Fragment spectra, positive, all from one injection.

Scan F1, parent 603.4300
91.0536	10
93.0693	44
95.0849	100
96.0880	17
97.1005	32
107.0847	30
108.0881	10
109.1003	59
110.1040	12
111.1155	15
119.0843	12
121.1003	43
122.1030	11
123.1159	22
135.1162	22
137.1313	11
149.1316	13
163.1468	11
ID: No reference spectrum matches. No formula scored well. Small ions: 163.1468 C12H19+, 149.1316 C11H17+, 137.1313 C10H17+, 135.1162 C10H15+, 123.1159 C9H15+, 121.1003 C9H13+, 119.0843 C9H11+, 111.1155 C8H15+, 109.1003 C8H13+, 107.0847 C8H11+, 97.1005 C7H13+, 95.0849 C7H11+, 93.0693 C7H9+, 91.0536 C7H7+. RT 1514 s.

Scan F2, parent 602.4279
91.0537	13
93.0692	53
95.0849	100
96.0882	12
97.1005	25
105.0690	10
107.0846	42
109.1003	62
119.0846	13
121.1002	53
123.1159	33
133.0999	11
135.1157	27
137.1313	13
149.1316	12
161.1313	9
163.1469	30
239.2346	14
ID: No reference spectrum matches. Tentative formulas, best first: C36H61NO4P+, score 0.17. Small ions: 163.1469 C12H19+, 161.1313 C12H17+, 149.1316 C11H17+, 137.1313 C10H17+, 135.1157 C10H15+, 133.0999 C10H13+, 123.1159 C9H15+, 121.1002 C9H13+, 119.0846 C9H11+, 109.1003 C8H13+, 107.0846 C8H11+, 105.0690 C8H9+, 97.1005 C7H13+, 95.0849 C7H11+, 93.0692 C7H9+, 91.0537 C7H7+. RT 1516 s.

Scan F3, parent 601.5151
91.0536	12	C7H7+
93.0692	49	C7H9+
95.0849	100	C7H11+
97.1005	27	C7H13+
105.0691	13	C8H9+
107.0847	41	C8H11+
109.1004	57	C8H13+
119.0847	14	C9H11+
121.1002	50	C9H13+
123.1160	31	C9H15+
131.0845	11	C10H11+
133.1001	13	C10H13+
135.1158	27	C10H15+
137.1312	12	C10H17+
149.1313	15	C11H17+
163.1468	20	C12H19+
313.2713	27	C19H37O3+
601.5141	60	C39H69O4+ precursor
ID: Likely formula C39H70O5 ([M+H-H2O]+, ion C39H69O4+). RT 1527 s.

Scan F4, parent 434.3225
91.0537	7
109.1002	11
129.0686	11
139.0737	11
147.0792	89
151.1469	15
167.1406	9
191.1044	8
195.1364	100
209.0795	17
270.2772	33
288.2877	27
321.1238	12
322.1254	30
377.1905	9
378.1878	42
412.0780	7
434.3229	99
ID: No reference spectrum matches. No formula scored well. Small ions: 151.1469 C11H19+, 129.0686 C10H9+, 109.1002 C8H13+, 91.0537 C7H7+. RT 1535 s.

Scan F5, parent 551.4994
95.0849	100	C7H11+
97.1005	27	C7H13+
109.1004	64	C8H13+
111.1157	6	C8H15+
123.1159	33	C9H15+
137.1313	10	C10H17+
151.1469	3
184.0731	2
221.2256	2
239.2361	4
270.2771	2
291.1942	2
292.1946	2
513.3865	2
533.4312	3
551.5011	7	C35H67O4+ precursor
ID: The ion is C35H67O4+. Likely class: Glycerolipids. RT 1537 s.

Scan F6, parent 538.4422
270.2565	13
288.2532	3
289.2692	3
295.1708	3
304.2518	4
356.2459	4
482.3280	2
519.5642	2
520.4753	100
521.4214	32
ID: Best ion formula, uncertain: C32H60NO5+. A better scan would help confirm this. RT 1539 s.

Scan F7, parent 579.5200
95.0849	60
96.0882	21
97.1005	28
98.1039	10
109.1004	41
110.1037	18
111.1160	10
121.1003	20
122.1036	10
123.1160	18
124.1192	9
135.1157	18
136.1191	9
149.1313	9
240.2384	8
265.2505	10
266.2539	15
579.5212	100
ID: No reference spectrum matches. No formula scored well. Small ions: 149.1313 C11H17+, 135.1157 C10H15+, 123.1160 C9H15+, 121.1003 C9H13+, 111.1160 C8H15+, 109.1004 C8H13+, 97.1005 C7H13+, 95.0849 C7H11+. RT 1542 s.

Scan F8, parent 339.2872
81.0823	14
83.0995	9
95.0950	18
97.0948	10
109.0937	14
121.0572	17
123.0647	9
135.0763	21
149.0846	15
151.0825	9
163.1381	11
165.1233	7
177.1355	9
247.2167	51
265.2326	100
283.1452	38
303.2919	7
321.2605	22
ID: Best ion formula, uncertain: C21H39O3+. A better scan would help confirm this. Much of the strong signal is not assigned to this ion. RT 1543 s.

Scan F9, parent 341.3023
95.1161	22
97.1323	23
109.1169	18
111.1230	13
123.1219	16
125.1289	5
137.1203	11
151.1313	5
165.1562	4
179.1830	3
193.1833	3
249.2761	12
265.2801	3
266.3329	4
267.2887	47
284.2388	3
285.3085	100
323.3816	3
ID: The ion is C21H41O3+. A better scan would help confirm this. Much of the strong signal is not assigned to this ion. RT 1548 s.

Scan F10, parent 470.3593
155.1052	4	C9H15O2+
187.0740	12	C12H11O2+
199.1316	4
229.0843	90	C14H13O3+
243.1376	5
243.1731	7	C17H23O+
270.2767	13	C17H36NO+
285.1464	100	C18H21O3+
298.3079	26	C19H40NO+
299.1991	6	C20H27O2+
316.3181	4	C19H42NO2+
341.2074	22	C22H29O3+
355.2240	31	C23H31O3+
367.2255	15
369.2403	11	C24H33O3+
414.2616	13
434.2820	8
470.3606	7	C30H48NO3+ precursor
ID: The ion is C30H48NO3+. A better scan would help confirm this. RT 1556 s.

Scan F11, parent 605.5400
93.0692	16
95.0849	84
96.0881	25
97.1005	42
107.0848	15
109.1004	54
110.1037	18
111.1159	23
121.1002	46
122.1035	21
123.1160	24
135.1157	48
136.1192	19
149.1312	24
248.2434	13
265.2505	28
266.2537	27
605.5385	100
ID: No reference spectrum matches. No formula scored well. Small ions: 149.1312 C11H17+, 135.1157 C10H15+, 123.1160 C9H15+, 121.1002 C9H13+, 111.1159 C8H15+, 109.1004 C8H13+, 107.0848 C8H11+, 97.1005 C7H13+, 95.0849 C7H11+, 93.0692 C7H9+. RT 1557 s.

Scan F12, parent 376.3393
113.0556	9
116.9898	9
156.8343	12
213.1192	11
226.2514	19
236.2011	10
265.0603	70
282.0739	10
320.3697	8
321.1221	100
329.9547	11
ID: Best ion formula, uncertain: C21H46NO4+. A better scan would help confirm this. Much of the strong signal is not assigned to this ion. RT 1559 s.

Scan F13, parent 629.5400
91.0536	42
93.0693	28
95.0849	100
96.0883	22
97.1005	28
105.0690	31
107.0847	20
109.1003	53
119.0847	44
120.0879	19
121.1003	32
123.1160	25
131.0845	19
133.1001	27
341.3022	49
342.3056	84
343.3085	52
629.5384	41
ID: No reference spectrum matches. No formula scored well. Small ions: 133.1001 C10H13+, 131.0845 C10H11+, 123.1160 C9H15+, 121.1003 C9H13+, 119.0847 C9H11+, 109.1003 C8H13+, 107.0847 C8H11+, 105.0690 C8H9+, 97.1005 C7H13+, 95.0849 C7H11+, 93.0693 C7H9+, 91.0536 C7H7+. Often a marker: 91.0536 (benzyl or tropylium); isomers are possible. RT 1562 s.

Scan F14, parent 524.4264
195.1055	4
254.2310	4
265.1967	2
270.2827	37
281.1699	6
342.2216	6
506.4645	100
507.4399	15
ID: Best ion formula, uncertain: C31H58NO5+. A better scan would help confirm this. RT 1568 s.

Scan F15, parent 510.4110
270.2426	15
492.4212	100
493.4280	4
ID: Best ion formula, uncertain: C30H56NO5+. A better scan would help confirm this. Much of the strong signal is not assigned to this ion. RT 1569 s.

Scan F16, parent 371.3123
101.0589	36	C5H9O2+
111.0432	100	C6H7O2+
129.0536	99	C6H9O3+
147.0639	24	C6H11O4+
285.0085	3
353.2845	2
ID: [M+H]+ of C22H42O4, probably Di(2-ethylhexyl) adipate, CCCCC(CC)COC(=O)CCCCC(=O)OCC(CC)CCCC. Likely class: Fatty Acyls. RT 1582 s.
Possible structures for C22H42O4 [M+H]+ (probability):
- Di(2-ethylhexyl) adipate, CCCCC(CC)COC(=O)CCCCC(=O)OCC(CC)CCCC: 76%
- Dioctyl adipate, CCCCCCCCOC(=O)CCCCC(=O)OCCCCCCCC: 7%
- other: 17%

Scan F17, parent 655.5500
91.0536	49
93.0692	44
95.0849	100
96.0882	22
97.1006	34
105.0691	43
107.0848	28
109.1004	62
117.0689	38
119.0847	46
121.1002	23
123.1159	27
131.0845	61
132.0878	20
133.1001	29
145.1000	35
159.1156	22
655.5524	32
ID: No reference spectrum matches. No formula scored well. Small ions: 159.1156 C12H15+, 145.1000 C11H13+, 133.1001 C10H13+, 131.0845 C10H11+, 123.1159 C9H15+, 121.1002 C9H13+, 119.0847 C9H11+, 117.0689 C9H9+, 109.1004 C8H13+, 107.0848 C8H11+, 105.0691 C8H9+, 97.1006 C7H13+, 95.0849 C7H11+, 93.0692 C7H9+, 91.0536 C7H7+. Often a marker: 91.0536 (benzyl or tropylium); isomers are possible. RT 1585 s.

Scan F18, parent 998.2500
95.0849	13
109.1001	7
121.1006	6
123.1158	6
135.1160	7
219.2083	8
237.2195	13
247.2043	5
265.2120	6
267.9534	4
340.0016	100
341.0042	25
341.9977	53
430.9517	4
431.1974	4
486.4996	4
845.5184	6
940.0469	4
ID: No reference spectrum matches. No formula scored well. Small ions: 135.1160 C10H15+, 123.1158 C9H15+, 121.1006 C9H13+, 109.1001 C8H13+, 95.0849 C7H11+. RT 1593 s.

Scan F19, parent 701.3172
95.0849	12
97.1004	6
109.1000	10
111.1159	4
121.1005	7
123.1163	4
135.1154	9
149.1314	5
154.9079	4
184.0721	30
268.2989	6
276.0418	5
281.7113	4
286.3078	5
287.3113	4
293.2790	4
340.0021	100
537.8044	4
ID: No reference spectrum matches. No formula scored well. Small ions: 149.1314 C11H17+, 135.1154 C10H15+, 121.1005 C9H13+, 109.1000 C8H13+, 97.1004 C7H13+, 95.0849 C7H11+. RT 1595 s.

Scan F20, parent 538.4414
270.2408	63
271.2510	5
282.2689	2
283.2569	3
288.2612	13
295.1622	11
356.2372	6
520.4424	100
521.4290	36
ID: Best ion formula, uncertain: C32H60NO5+. A better scan would help confirm this. RT 1600 s.

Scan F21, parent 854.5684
184.0719	100	C5H15NO4P+
185.0752	3
259.1670	15	C17H23O2+
640.9688	2
685.2184	2
704.2416	2
ID: Best ion formula, uncertain: C43H85NO13P+. RT 1605 s.

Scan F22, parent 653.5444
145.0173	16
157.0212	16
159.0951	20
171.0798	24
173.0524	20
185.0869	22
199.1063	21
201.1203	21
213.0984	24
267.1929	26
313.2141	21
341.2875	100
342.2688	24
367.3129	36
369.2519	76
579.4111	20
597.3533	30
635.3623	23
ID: The ion is C43H73O4+. A better scan would help confirm this. Much of the strong signal is not assigned to this ion. RT 1609 s.

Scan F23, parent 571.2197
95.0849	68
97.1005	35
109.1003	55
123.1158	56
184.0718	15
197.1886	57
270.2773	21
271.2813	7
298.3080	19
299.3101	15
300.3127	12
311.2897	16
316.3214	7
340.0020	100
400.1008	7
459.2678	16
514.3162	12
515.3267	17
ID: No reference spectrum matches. No formula scored well. Small ions: 123.1158 C9H15+, 109.1003 C8H13+, 97.1005 C7H13+, 95.0849 C7H11+. RT 1611 s.

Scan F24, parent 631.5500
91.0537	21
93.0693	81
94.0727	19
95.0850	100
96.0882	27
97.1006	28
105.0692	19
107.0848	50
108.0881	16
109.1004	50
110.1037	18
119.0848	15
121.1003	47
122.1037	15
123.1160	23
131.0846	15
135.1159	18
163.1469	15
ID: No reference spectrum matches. Tentative formulas, best first: C43H71N2O+, score 0.13. Small ions: 163.1469 C12H19+, 135.1159 C10H15+, 131.0846 C10H11+, 123.1160 C9H15+, 121.1003 C9H13+, 119.0848 C9H11+, 109.1004 C8H13+, 107.0848 C8H11+, 105.0692 C8H9+, 97.1006 C7H13+, 95.0850 C7H11+, 93.0693 C7H9+, 91.0537 C7H7+. Often a marker: 91.0537 (benzyl or tropylium); isomers are possible. RT 1621 s.

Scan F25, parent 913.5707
184.0726	5
219.0994	11	C13H15O3+
219.1721	7	C15H23O+
249.3131	2
259.1664	3
265.0060	4
275.1608	5	C15H24NaO3+
283.0167	100	C6H13NaO9P+
284.0202	27
285.0215	16
313.2487	7	C20H34NaO+
341.3016	7	C21H41O3+
369.2753	8	C25H37O2+
629.5378	4
630.5462	5
631.5507	14
653.5397	6
913.5745	23	C47H87NaO13P+ precursor
ID: Likely formula C47H87O13P ([M+Na]+, ion C47H87NaO13P+). RT 1645 s.

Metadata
Source: Homo sapiens
Acquired on: LTQ Orbitrap Velos
Preparation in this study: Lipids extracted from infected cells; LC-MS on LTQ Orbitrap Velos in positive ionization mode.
Run details: treatment: icSARS-CoV delta ORF6 mutant infection; material: cells; method: lipidomics, positive ionization, LTQ Orbitrap Velos; dose: MOI 5; strain: 2B4; time: 24 h post-infection
Data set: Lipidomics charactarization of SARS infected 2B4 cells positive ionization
